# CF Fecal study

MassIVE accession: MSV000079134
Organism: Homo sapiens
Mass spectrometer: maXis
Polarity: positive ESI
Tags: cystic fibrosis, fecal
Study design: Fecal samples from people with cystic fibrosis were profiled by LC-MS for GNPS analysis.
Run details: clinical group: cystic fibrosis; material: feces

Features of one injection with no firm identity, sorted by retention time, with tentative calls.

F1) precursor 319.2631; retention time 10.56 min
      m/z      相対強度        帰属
  319.263     10000 C21H35O2+ precursor
  163.148      3997 C12H19+
  177.164      2598 C13H21+
  121.101      1322  C9H13+
  149.131      1183
  135.116      1102 C10H15+
  107.085       887  C8H11+
  259.199       823
  173.136       812
  133.101       777 C10H13+
  147.117       754 C11H15+
  105.069       702   C8H9+
  269.231       690
  185.133       684
  201.161       661
   95.083       656
  287.236       649 C20H31O+ loss of CH4O
  288.241       632
  163.110       603
  209.153       592 C13H21O2+
  263.201       592 C17H27O2+ loss of C4H8
  171.114       586
  161.131       557 C12H17+
  189.161       551
  131.085       522 C10H11+
  164.148       447
  117.072       435
  175.147       429 C13H19+
Interpretation: Tentatively the lipid FA 20:4 methyl ester (C21H34O2, [M+H]+). Estimated probability 0.50.

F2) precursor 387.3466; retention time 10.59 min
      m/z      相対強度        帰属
  369.335     10000 C23H45O3+ loss of H2O
  111.116      4390  C8H15+
  277.291      3977 C20H37+
   95.086      3650  C7H11+
  295.299      3257 C20H39O+ loss of C3H8O3
  123.118      3018  C9H15+
  151.148      2976 C11H19+
  137.131      2686
  165.163      2671 C12H21+
  125.133      2478  C9H17+
  109.101      2458  C8H13+
  370.338      1901
  179.179      1709 C13H23+
  221.224      1483
  152.150      1478
  315.230      1161
  193.195      1151 C14H25+
  167.180      1011 C12H23+
  313.310       980 C20H41O2+ loss of C3H6O2
  124.122       955
  207.210       940 C15H27+
   97.102       885  C7H13+
  314.312       709
  139.151       674
  278.293       674
   99.077       593
  141.166       588
  181.195       543 C13H25+
Interpretation: Tentatively the lipid MG 20:0 (C23H46O4, [M+H]+). Estimated probability 0.68.

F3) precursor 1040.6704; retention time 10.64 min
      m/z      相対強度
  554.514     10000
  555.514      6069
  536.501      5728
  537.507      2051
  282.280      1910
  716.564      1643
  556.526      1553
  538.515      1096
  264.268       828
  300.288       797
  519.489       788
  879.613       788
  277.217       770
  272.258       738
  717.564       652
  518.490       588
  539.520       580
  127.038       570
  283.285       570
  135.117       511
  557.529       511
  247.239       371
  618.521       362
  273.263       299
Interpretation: Best ion formula, uncertain: C52H98NO19+. Much of the strong signal is not assigned to this ion.

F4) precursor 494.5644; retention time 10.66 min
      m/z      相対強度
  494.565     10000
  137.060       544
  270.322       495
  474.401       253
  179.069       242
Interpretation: Ion formula C34H72N+; adduct and structure open. A better scan would help confirm this.

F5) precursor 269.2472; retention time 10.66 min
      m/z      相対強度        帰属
  219.210     10000 C16H27+ loss of CH6O2
  237.221      8364 C16H29O+ loss of CH4O
  135.116      3262 C10H15+
  163.146      2488
  238.226      2347
  269.246      1863 C17H33O2+ precursor
  149.131      1809
  121.099      1445
  220.214      1292
  111.116      1103  C8H15+
  111.083      1096
  177.164      1063
   97.063      1029
  139.113      1009 C9H15O+
  107.084       874
  167.142       827
  153.128       820 C10H17O+
  137.131       793
  125.133       773  C9H17+
   93.069       699   C7H9+
  109.099       699
  125.093       699
   91.057       666
   95.087       659
   97.101       659  C7H13+
  181.158       652 C12H21O+ loss of C5H12O
  185.157       639
  191.178       626
Interpretation: Tentatively the lipid FA 16:1 methyl ester (C17H32O2, [M+H]+). A better scan would help confirm this. Estimated probability 0.52.

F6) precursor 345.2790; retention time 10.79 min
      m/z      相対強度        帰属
  345.279     10000 C23H37O2+ precursor
  161.132      1365 C12H17+
  105.069      1102   C8H9+
  119.086      1072  C9H11+
  133.101       995 C10H13+
  135.117       931 C10H15+
  175.148       930 C13H19+
  313.252       858 C22H33O+ loss of CH4O
  121.101       845  C9H13+
  145.102       823 C11H13+
  131.085       815 C10H11+
  147.118       747
  263.199       739 C17H27O2+ loss of C6H10
  203.181       703 C15H23+
  187.147       607 C14H19+
  217.194       603 C16H25+
  159.117       581 C12H15+
   91.055       526   C7H7+
  289.214       526 C19H29O2+ loss of C4H8
  109.101       520  C8H13+
  137.134       488 C10H17+
  221.152       482 C14H21O2+
  189.165       448 C14H21+
  215.180       443 C16H23+
  107.085       407  C8H11+
  249.183       405 C16H25O2+ loss of C7H12
  149.131       401 C11H17+
  271.207       393 C19H27O+ loss of C4H10O
Interpretation: Probably FA 22:5 methyl ester, C23H36O2, as [M+H]+. Estimated probability 0.78.

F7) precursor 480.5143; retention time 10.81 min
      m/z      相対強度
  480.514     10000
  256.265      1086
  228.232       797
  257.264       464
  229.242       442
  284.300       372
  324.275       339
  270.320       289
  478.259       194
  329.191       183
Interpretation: Ion formula C32H66NO+; adduct and structure open. A better scan would help confirm this.

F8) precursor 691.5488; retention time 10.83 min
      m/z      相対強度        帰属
  355.263     10000 C24H35O2+
  373.274      2527 C24H37O3+
  356.266      1937
  245.153      1096 C16H21O2+
  337.251       869 C24H33O+
  637.526       789
  247.171       638 C16H23O2+
  213.164       614 C16H21+
  374.275       547
  638.526       527
  283.261       510 C18H35O2+
  345.335       485 C21H45O3+
  655.530       482 C42H71O5+ loss of 2 H2O
  282.278       475
  185.130       453
  209.129       443
  227.140       440
  199.146       435
  239.177       428
  673.542       418 C42H73O6+ loss of H2O
  691.550       413 C42H75O7+ precursor
  147.114       393
  163.146       391
  357.272       381
  173.134       364
  319.241       364
  133.100       361
  347.209       351
Interpretation: Likely formula C42H74O7 ([M+H]+, ion C42H75O7+). Estimated probability 0.86.
Ranked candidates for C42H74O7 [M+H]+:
  CCCCCCC(O)CCCCCCCCCCC(=O)OC1CCC2(C)C(C1)CC(O)C1C2CC(O)C2(C)C(C(C)CCC(=O)O)CCC12 (in silico) (0.13)
  CC(CCC(=O)OCCCCCCCCCCCCCCCCCC(=O)O)C1CCC2C3C(O)CC4CC(O)CCC4(C)C3CC(O)C12C (in silico) (0.06)
  none of these (0.81)

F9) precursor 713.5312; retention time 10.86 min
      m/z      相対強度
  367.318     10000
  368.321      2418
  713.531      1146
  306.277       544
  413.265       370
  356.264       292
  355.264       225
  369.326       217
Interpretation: Likely formula C42H74O7 ([M+Na]+, ion C42H74NaO7+). This ion alone may not settle the call. Estimated probability 0.83.

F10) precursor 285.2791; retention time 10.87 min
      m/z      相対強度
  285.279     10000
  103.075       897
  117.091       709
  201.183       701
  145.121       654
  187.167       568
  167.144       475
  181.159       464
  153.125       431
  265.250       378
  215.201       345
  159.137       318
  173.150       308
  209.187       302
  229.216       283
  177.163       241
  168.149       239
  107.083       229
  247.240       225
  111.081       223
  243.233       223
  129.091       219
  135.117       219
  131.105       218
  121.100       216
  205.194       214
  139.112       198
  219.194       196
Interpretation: Ion formula C18H37O2+; adduct and structure open. A better scan would help confirm this.

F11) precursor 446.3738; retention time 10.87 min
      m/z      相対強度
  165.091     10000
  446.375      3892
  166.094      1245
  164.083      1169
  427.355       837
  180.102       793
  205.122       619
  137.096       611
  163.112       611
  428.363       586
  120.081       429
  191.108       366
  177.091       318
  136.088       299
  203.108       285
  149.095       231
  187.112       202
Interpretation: Tentative formulas, best first: C27H48N3O2+ (88% of fragment height). The first would be C27H47N3O2 as [M+H]+. Under C27H48N3O2+: peaks explained: 428.363 C27H46N3O+, 205.122 C13H17O2+, 180.102 C10H14NO2+, 165.091 C10H13O2+, 163.112 C11H15O+, 137.096 C9H13O+, 120.081 C8H10N+.

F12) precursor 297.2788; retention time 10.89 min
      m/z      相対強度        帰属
  263.236     10000 C18H31O+ loss of CH6O
  245.226      9946 C18H29+ loss of CH8O2
  246.229      3433
  264.240      3113
  247.241      2747 C18H31+ loss of CH6O2
  109.101      2532  C8H13+
  121.100      2441  C9H13+
  163.148      2429 C12H19+
  135.117      2354 C10H15+
  149.132      2314 C11H17+
  147.116      2068 C11H15+
  133.101      1968 C10H13+
  295.262      1913
   95.086      1849  C7H11+
  265.253      1829 C18H33O+ loss of CH4O
  161.132      1793 C12H17+
  175.147      1686
  111.117      1622  C8H15+
  107.085      1571  C8H11+
  151.147      1471
  221.224      1443
  181.158      1420 C12H21O+
  165.165      1388 C12H21+
  179.142      1384
  105.069      1379   C8H9+
  167.142      1281 C11H19O+
  119.087      1265  C9H11+
  179.178      1261
Interpretation: Likely formula C19H36O2 ([M+H]+, ion C19H37O2+). Estimated probability 0.91.

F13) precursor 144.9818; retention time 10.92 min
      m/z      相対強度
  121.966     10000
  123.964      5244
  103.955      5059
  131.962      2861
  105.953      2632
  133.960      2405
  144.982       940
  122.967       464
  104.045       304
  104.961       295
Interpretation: Likely inorganic or metal-containing ion. Estimated probability 0.80.

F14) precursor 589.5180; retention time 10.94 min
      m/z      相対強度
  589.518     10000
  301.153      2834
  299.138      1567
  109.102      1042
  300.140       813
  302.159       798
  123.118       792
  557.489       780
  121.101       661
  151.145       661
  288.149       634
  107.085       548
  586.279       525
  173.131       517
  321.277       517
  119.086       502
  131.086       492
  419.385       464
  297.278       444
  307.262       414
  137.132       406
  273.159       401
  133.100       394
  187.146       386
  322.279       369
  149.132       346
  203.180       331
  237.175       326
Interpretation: Ion formula C38H69O4+; adduct and structure open. A better scan would help confirm this.

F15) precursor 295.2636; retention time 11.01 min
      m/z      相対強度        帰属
  263.237     10000 C18H31O+ loss of CH4O
  245.227      9111 C18H29+ loss of CH6O2
  264.238      3215
  295.264      3142 C19H35O2+ precursor
  149.132      3069 C11H17+
  135.116      2400 C10H15+
  163.146      2184
  161.132      2167 C12H17+
  151.111      1826 C10H15O+
  133.102      1792 C10H13+
  246.230      1696
  109.101      1622  C8H13+
  167.145      1616
  147.117      1560 C11H15+
  137.134      1526
  265.252      1503 C18H33O+ loss of CH2O
  123.118      1254
  139.112      1242 C9H15O+
  247.240      1225 C18H31+ loss of CH4O2
  179.143      1180 C12H19O+
  105.069      1163   C8H9+
  175.146      1163
  179.179      1135 C13H23+
  185.153      1135 C11H21O2+
  121.101      1129  C9H13+
  107.085      1111  C8H11+
  153.128      1106 C10H17O+
  219.209      1066
Interpretation: Ion formula C19H35O2+; adduct and structure open. Class: Fatty Acyls. Estimated probability 1.00.

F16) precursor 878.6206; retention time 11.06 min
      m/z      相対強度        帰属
  554.513     10000 C34H68NO4+
  536.503      5693 C34H66NO3+
  555.516      4131
  556.523      1924 C38H68O2+•
  282.279      1910 C18H36NO+
  264.270      1727 C18H34N+
  716.564      1458 C40H78NO9+
  537.504      1399
  272.256      1165
  494.555       869
  121.100       599  C9H13+
  518.492       558 C34H64NO2+
  717.562       553 C44H77O7+
  538.511       507
  313.272       480 C19H37O3+
  247.240       466
  554.611       434
  860.595       361
  184.072       324
  506.478       311
  557.523       311
  135.122       306
  301.295       293
  254.244       288
Interpretation: Tentatively the lipid Hex2Cer 34:1;O3 (C46H87NO14, [M+H]+). Estimated probability 0.72.

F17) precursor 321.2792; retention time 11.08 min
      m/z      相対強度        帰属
  321.280     10000 C21H37O2+ precursor
  289.253      2671 C20H33O+ loss of CH4O
  109.101      2183  C8H13+
  271.241      1843 C20H31+ loss of CH6O2
   95.086      1453  C7H11+
  165.164      1058 C12H21+
  137.132       982 C10H17+
  187.148       969
  151.148       907 C11H19+
  145.102       858 C11H13+
  173.132       838 C13H17+
  179.178       808
  191.142       789 C13H19O+
  237.185       764 C15H25O2+ loss of C6H12
  135.117       763 C10H15+
  149.133       763 C11H17+
  161.132       696 C12H17+
  265.216       684 C17H29O2+ loss of C4H8
  147.117       676 C11H15+
  133.102       670
  121.102       664  C9H13+
  209.153       644 C13H21O2+
  177.165       602 C13H21+
  223.168       595 C14H23O2+ loss of C7H14
  149.095       565 C10H13O+
  163.112       562 C11H15O+
  131.085       556 C10H11+
  177.129       553 C12H17O+
Interpretation: Likely formula C21H36O2 ([M+H]+, ion C21H37O2+). Class: Fatty Acyls. Estimated probability 0.96.

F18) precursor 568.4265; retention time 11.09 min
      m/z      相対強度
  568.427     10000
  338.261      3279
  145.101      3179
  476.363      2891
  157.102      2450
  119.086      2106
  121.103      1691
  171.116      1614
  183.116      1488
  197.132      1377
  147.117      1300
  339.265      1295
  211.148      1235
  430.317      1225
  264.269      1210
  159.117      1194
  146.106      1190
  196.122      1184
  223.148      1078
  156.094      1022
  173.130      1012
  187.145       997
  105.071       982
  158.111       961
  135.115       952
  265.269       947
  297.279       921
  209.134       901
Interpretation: Small ions: 159.117 C12H15+, 157.102 C12H13+, 147.117 C11H15+, 145.101 C11H13+, 119.086 C9H11+.

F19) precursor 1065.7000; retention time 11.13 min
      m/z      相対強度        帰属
  264.269     10000 C18H34N+
  204.087      9438 C8H14NO5+
  520.512      5083
  538.519      3870
  138.054      3145 C7H8NO2+
  521.509      3049
  265.270      2917
  282.278      2561 C18H36NO+
  528.191      2289
  186.077      2238 C8H12NO4+
  126.055      2012 C6H8NO2+
  168.066      1677 C8H10NO3+
  539.518      1671
  682.561      1570 C40H76NO7+
  366.137      1501 C14H24NO10+
  205.092      1332
  862.630      1263 C46H88NO13+
  502.495      1094 C34H64NO+
  135.118      1048 C10H15+
 1047.686       991 C54H99N2O17+ loss of H2O
  863.624       935 C45H87N2O13+
 1048.701       935
  503.497       873 C33H63N2O+
  700.575       856 C40H78NO8+
  252.271       776
  366.184       685 C26H24NO+
 1065.691       663
  139.057       646
Interpretation: Tentatively CCCCCCCCCCCCCC=CC(O)C(COC1OC(CO)C(OC2OC(CO)C(O)C(OC3OC(CO)C(O)C(O)C3NC(C)=O)C2O)C(O)C1O)NC(=O)CCCCCCCCCCCCCCC or a related isomer (C54H100N2O18, [M+H]+). Class: Sphingolipids. Estimated probability 0.52.
Ranked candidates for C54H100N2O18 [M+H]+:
  CCCCCCCCCCCCCC=CC(O)C(COC1OC(CO)C(OC2OC(CO)C(O)C(OC3OC(CO)C(O)C(O)C3NC(C)=O)C2O)C(O)C1O)NC(=O)CCCCCCCCCCCCCCC (0.18)
  GA2 d18:1/16:0, CCCCCCCCCCCCCC=CC(O)C(COC1OC(CO)C(OC2OC(CO)C(OC3OC(CO)C(O)C(O)C3NC(C)=O)C(O)C2O)C(O)C1O)NC(=O)CCCCCCCCCCCCCCC (0.17)
  none of these (0.65)
